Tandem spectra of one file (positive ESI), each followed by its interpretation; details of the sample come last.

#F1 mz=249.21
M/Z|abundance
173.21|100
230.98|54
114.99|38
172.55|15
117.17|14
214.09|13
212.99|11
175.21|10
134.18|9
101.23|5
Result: Tentative composition C13H29O4+. The call may need more than this one scan. Eluted at 6.4 min. CE 35.

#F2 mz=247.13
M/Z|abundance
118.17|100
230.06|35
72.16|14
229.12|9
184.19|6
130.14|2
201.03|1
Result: Tentative composition C10H19N2O5+. The call may need more than this one scan. Eluted at 14.4 min. CE 35.

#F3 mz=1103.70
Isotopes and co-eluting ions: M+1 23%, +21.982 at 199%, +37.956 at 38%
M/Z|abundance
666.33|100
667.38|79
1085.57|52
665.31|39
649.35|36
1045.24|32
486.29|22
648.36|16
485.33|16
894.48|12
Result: Tentatively Aureobasidin A, CCC(C)C1NC(=O)C2CCCN2C(=O)C(Cc2ccccc2)N(C)C(=O)C(Cc2ccccc2)NC(=O)C(C(C)C)N(C)C(=O)C(C(C)CC)OC(=O)C(C(C)(C)O)N(C)C(=O)C(CC(C)C)NC(=O)C(C(C)C)N(C)C1=O or a related isomer (C60H92N8O11, [M+H]+). What was isolated is the M+2 isotope of that ion. Eluted at 5.5 min. CE 35.

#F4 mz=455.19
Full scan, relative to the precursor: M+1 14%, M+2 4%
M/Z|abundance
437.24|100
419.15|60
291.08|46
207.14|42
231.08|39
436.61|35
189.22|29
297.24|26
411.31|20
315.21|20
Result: Tentative composition C22H31O10+. The call may need more than this one scan. Eluted at 23.0 min. CE 35.

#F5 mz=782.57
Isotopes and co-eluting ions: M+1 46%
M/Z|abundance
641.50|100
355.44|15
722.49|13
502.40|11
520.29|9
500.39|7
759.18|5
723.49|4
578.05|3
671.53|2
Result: Tentative composition C44H81NO8P+. The call may need more than this one scan. Eluted at 49.9 min. CE 35.

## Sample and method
Source given for the study: Spinacia oleracea
Acquired on: LTQ-FT (Thermo Fisher Scientific)
This injection: treatment: normal film; tissue: leaf; organism: Spinacia oleracea; cultivar: Wasesaradaakari
